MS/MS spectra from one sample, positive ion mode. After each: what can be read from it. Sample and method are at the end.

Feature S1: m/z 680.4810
663.4557 : 100.0 = C42H64O4P+ (loss of NH3) / 680.4844 : 25.1 = C42H67NO4P+ precursor / 607.3925 : 21.5 = C38H56O4P+ (loss of C4H11N) / 551.3273 : 16.6 = C34H48O4P+ / 495.2657 : 11.5 = C30H40O4P+ / 439.2003 : 3.9
Assignment: [M+NH4]+ of C42H63O4P; probably Tris(2,4-di-tert-butylphenyl)phosphate, CC(C)(C)c1ccc(OP(=O)(Oc2ccc(C(C)(C)C)cc2C(C)(C)C)Oc2ccc(C(C)(C)C)cc2C(C)(C)C)c(C(C)(C)C)c1 or a near isomer. Likely class: Organic phosphoric acids and derivatives. RT 708 s.
Chance of each structure for C42H63O4P [M+NH4]+: Tris(2,4-di-tert-butylphenyl)phosphate, CC(C)(C)c1ccc(OP(=O)(Oc2ccc(C(C)(C)C)cc2C(C)(C)C)Oc2ccc(C(C)(C)C)cc2C(C)(C)C)c(C(C)(C)C)c1, p=36% | none of these, p=64%

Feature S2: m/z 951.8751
951.8744 : 100.0 = C61H116NaO5+ precursor / 651.5984 : 12.4 / 652.6033 : 11.9 / 650.5954 : 5.3 = C43H79NaO2+• / 678.6401 : 1.8 / 649.5938 : 1.6 / 566.5255 : 0.7 / 664.6192 : 0.7 / 565.5234 : 0.7 / 370.3539 : 0.5
Assignment: The ion is C61H116NaO5+. Likely class: Glycerolipids. Another ion of the same compound would help confirm this. RT 706 s.

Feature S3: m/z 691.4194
413.2665 : 100.0 / 691.4185 : 35.2 = C40H60NaO8+ precursor / 301.1398 : 27.4 = C16H22NaO4+
Assignment: Tentative composition C40H60NaO8+. RT 728 s.

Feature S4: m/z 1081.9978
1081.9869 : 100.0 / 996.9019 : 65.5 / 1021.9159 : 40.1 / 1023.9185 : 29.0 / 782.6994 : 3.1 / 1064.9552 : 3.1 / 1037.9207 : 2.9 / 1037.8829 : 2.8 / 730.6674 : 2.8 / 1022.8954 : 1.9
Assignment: Tentative composition C70H130NO6+. The selected precursor is its M+1 isotope peak. RT 709 s.

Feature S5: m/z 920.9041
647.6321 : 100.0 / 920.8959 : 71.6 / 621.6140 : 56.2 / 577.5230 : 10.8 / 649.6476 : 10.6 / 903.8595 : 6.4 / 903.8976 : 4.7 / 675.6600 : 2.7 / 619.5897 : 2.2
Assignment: No confident formula. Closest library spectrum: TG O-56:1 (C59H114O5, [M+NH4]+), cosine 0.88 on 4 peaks; too weak to name it. RT 706 s.

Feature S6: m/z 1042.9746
1042.9752 : 100.0 = C67H128NO6+ precursor / 743.6924 : 33.8 = C49H91O4+ / 603.5350 : 14.3 = C39H71O4+ / 715.6592 : 7.6 = C47H87O4+ / 631.5655 : 7.0 = C41H75O4+ / 717.6747 : 5.9 = C47H89O4+ / 629.5487 : 4.4 = C41H73O4+ / 1025.9385 : 4.3 / 689.6479 : 2.4 = C45H85O4+ / 657.5826 : 2.1 = C43H77O4+
Assignment: Tentative composition C67H128NO6+. RT 711 s.

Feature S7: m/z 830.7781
369.3519 : 100.0 = C27H45+ / 830.7809 : 49.7 = C57H100NO2+ precursor / 771.7004 : 14.6 = C54H91O2+ (loss of C3H9N) / 161.1287 : 8.5 / 175.1465 : 5.1 / 647.4790 : 4.9
Assignment: A weak lead: CE 30:4, C57H96O2, [M+NH4]+. RT 729 s.

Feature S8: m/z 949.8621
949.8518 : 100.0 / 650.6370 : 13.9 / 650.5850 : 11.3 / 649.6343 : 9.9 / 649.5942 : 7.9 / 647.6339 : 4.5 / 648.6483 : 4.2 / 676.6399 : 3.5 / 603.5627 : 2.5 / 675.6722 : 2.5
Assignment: Tentative composition C61H114NaO5+. Another ion of the same compound would help confirm this. RT 703 s.

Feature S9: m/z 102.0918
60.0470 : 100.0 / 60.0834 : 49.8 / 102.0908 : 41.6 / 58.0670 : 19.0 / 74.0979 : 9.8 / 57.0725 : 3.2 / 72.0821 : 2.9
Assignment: Tentative composition C5H12NO+. RT 740 s.

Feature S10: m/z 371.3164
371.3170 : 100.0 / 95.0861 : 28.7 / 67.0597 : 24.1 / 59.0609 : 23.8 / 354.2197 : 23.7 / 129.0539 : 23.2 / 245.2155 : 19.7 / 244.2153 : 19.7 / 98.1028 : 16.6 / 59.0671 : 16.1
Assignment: Tentative composition C22H43O4+. RT 728 s.

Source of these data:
Sample: run type: pooled QC; method: positive mode QTOF
Data set: Metabolomics Workbench ST000680 - GNPS - Functional genomics study on Non Alcoholic fatty liver disease (NAFLD) - part III
